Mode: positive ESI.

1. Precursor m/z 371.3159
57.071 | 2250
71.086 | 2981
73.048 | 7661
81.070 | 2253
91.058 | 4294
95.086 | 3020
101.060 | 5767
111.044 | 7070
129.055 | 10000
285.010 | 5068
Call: Low-mass fragments fit 111.044 C6H7O2+, 101.060 C5H9O2+, 95.086 C7H11+, 81.070 C6H9+, 71.086 C5H11+, 57.071 C4H9+. Observed at 45.8 min.

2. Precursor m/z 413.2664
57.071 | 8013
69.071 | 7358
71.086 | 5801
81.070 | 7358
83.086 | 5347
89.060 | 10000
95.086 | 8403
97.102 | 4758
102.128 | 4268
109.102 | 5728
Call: Low-mass fragments fit 109.102 C8H13+, 95.086 C7H11+, 89.060 C4H9O2+, 83.086 C6H11+, 81.070 C6H9+, 71.086 C5H11+, 69.071 C5H9+, 57.071 C4H9+. Often a marker: 89.060 (polyethylene glycol unit); isomers are possible. Observed at 45.8 min.

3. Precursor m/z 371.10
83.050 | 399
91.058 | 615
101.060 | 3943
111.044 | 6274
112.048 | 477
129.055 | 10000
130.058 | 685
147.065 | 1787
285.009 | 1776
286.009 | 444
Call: Low-mass fragments fit 111.044 C6H7O2+, 101.060 C5H9O2+. Observed at 45.9 min.

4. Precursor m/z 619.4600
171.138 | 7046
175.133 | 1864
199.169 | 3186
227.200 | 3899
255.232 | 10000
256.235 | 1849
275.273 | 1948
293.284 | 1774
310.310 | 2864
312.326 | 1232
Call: No annotation. Observed at 45.9 min.

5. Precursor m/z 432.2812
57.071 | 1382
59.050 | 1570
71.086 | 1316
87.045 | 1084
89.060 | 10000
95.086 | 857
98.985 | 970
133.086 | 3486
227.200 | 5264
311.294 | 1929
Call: Low-mass fragments fit 95.086 C7H11+, 89.060 C4H9O2+, 87.045 C4H7O2+, 71.086 C5H11+, 59.050 C3H7O+, 57.071 C4H9+. Often a marker: 89.060 (polyethylene glycol unit); isomers are possible. Observed at 46.0 min.

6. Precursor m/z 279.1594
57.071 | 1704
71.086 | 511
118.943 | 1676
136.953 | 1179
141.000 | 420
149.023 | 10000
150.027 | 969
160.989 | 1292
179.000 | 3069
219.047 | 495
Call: Low-mass fragments fit 71.086 C5H11+, 57.071 C4H9+. Observed at 46.0 min.

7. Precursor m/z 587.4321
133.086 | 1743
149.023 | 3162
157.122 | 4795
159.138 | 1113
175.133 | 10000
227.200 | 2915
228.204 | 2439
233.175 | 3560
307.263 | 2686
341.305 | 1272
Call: No annotation. Observed at 46.0 min.

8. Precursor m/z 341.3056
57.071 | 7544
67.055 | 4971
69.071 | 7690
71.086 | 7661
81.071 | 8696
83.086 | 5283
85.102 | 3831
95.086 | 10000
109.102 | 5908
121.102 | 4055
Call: Low-mass fragments fit 109.102 C8H13+, 95.086 C7H11+, 83.086 C6H11+, 81.071 C6H9+, 71.086 C5H11+, 69.071 C5H9+, 67.055 C5H7+, 57.071 C4H9+. Observed at 46.0 min.

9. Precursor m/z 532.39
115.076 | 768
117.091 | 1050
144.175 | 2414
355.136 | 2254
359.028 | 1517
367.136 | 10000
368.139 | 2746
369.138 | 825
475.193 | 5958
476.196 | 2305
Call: Low-mass fragments fit 144.175 C9H22N+, 117.091 C6H13O2+, 115.076 C6H11O2+. Observed at 46.0 min.

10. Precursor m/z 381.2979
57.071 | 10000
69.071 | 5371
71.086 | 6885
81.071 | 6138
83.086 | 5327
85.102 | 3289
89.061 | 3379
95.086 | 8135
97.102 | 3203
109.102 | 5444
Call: Low-mass fragments fit 109.102 C8H13+, 95.086 C7H11+, 89.061 C4H9O2+, 83.086 C6H11+, 81.071 C6H9+, 71.086 C5H11+, 69.071 C5H9+, 57.071 C4H9+. Often a marker: 89.061 (polyethylene glycol unit); isomers are possible. Observed at 46.0 min.

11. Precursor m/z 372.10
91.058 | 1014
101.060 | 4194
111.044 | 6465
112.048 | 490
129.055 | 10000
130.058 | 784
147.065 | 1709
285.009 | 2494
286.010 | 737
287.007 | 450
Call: Low-mass fragments fit 111.044 C6H7O2+, 101.060 C5H9O2+. Observed at 46.1 min.

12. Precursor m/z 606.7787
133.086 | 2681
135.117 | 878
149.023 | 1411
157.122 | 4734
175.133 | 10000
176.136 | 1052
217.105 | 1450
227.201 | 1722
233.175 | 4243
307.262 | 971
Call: Low-mass fragments fit 135.117 C10H15+. Observed at 46.1 min.

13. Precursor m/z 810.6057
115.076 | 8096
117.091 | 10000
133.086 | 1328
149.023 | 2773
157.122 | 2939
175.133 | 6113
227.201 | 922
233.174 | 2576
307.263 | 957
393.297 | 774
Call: Low-mass fragments fit 117.091 C6H13O2+, 115.076 C6H11O2+. Observed at 46.1 min.

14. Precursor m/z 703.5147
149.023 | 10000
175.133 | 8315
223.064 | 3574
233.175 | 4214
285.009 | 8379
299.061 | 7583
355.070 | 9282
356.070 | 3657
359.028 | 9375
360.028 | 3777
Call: Likely siloxane background ion. Observed at 46.1 min.

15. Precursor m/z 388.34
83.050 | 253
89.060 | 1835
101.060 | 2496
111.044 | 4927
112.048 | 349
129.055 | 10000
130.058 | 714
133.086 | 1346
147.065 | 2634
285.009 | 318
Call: Low-mass fragments fit 111.044 C6H7O2+, 101.060 C5H9O2+, 89.060 C4H9O2+. Often a marker: 89.060 (polyethylene glycol unit); isomers are possible. Observed at 46.2 min.

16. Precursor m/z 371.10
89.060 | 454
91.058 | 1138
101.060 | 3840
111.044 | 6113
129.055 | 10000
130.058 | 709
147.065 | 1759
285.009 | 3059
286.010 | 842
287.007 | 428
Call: Low-mass fragments fit 111.044 C6H7O2+, 101.060 C5H9O2+. Observed at 46.2 min.

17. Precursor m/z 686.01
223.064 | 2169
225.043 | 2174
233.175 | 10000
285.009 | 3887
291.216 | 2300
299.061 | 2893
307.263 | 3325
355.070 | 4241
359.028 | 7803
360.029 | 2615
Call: Likely siloxane background ion. Observed at 46.3 min.

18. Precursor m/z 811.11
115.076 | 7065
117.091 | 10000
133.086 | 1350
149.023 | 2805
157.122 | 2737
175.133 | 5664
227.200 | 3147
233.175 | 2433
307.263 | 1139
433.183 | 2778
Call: Low-mass fragments fit 117.091 C6H13O2+, 115.076 C6H11O2+. Observed at 46.3 min.

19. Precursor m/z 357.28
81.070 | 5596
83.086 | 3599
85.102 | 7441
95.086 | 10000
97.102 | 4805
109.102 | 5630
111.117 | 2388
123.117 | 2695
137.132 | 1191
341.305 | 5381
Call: Low-mass fragments fit 123.117 C9H15+, 111.117 C8H15+, 109.102 C8H13+, 97.102 C7H13+, 95.086 C7H11+, 85.102 C6H13+, 83.086 C6H11+, 81.070 C6H9+. Observed at 46.3 min.

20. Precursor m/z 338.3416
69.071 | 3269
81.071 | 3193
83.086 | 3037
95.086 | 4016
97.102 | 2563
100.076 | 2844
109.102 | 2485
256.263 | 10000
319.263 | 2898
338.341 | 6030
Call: Low-mass fragments fit 109.102 C8H13+, 100.076 C5H10NO+, 97.102 C7H13+, 95.086 C7H11+, 83.086 C6H11+, 81.071 C6H9+, 69.071 C5H9+. Observed at 46.3 min.

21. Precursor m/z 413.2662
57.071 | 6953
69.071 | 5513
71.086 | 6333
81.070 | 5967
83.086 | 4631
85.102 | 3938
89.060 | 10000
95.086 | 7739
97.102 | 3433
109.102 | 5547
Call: Low-mass fragments fit 109.102 C8H13+, 95.086 C7H11+, 89.060 C4H9O2+, 83.086 C6H11+, 81.070 C6H9+, 71.086 C5H11+, 69.071 C5H9+, 57.071 C4H9+. Often a marker: 89.060 (polyethylene glycol unit); isomers are possible. Observed at 46.4 min.

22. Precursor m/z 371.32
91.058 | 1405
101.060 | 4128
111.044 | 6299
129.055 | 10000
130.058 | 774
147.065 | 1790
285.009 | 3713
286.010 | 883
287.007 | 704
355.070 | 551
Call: Low-mass fragments fit 111.044 C6H7O2+, 101.060 C5H9O2+. Observed at 46.5 min.

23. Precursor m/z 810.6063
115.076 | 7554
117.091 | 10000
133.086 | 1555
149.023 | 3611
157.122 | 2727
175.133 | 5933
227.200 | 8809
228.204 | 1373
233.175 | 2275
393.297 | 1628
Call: Low-mass fragments fit 117.091 C6H13O2+, 115.076 C6H11O2+. Observed at 46.5 min.

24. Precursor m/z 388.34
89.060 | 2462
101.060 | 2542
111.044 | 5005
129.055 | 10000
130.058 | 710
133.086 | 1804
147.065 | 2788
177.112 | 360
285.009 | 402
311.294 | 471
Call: Low-mass fragments fit 111.044 C6H7O2+, 101.060 C5H9O2+, 89.060 C4H9O2+. Often a marker: 89.060 (polyethylene glycol unit); isomers are possible. Observed at 46.5 min.

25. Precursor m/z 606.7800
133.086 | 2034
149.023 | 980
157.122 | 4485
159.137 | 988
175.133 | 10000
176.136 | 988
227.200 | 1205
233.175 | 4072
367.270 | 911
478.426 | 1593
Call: Unassigned. Observed at 46.6 min.

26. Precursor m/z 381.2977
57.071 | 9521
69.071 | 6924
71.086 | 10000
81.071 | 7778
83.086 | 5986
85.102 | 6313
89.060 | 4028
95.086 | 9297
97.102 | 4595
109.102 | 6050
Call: Low-mass fragments fit 109.102 C8H13+, 95.086 C7H11+, 85.102 C6H13+, 83.086 C6H11+, 81.071 C6H9+, 71.086 C5H11+, 69.071 C5H9+, 57.071 C4H9+. Observed at 46.6 min.

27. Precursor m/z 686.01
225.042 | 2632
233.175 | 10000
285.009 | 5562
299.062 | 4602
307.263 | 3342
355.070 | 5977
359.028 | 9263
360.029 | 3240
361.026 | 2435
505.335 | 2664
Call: Likely siloxane background ion. Observed at 46.6 min.

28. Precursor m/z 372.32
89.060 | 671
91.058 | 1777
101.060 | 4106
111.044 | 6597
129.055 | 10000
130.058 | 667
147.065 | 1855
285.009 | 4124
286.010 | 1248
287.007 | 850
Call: Tentative composition C22H43O4+. What was isolated is the M+1 isotope of that ion. Observed at 46.7 min.

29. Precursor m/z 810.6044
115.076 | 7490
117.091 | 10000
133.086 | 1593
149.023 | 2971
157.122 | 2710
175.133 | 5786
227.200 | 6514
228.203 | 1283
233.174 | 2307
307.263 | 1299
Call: Low-mass fragments fit 115.076 C6H11O2+. Observed at 46.8 min.

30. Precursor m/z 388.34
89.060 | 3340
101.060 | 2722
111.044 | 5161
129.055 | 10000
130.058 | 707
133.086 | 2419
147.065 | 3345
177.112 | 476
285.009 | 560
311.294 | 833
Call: Low-mass fragments fit 111.044 C6H7O2+, 101.060 C5H9O2+, 89.060 C4H9O2+. Often a marker: 89.060 (polyethylene glycol unit); isomers are possible. Observed at 46.9 min.

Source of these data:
Organism: Theonella swinhoei
Mass spectrometer: Q Exactive
Preparation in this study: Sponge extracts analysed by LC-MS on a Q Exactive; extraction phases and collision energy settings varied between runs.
Study: Theonella swinhoei (white chemotype)
MassIVE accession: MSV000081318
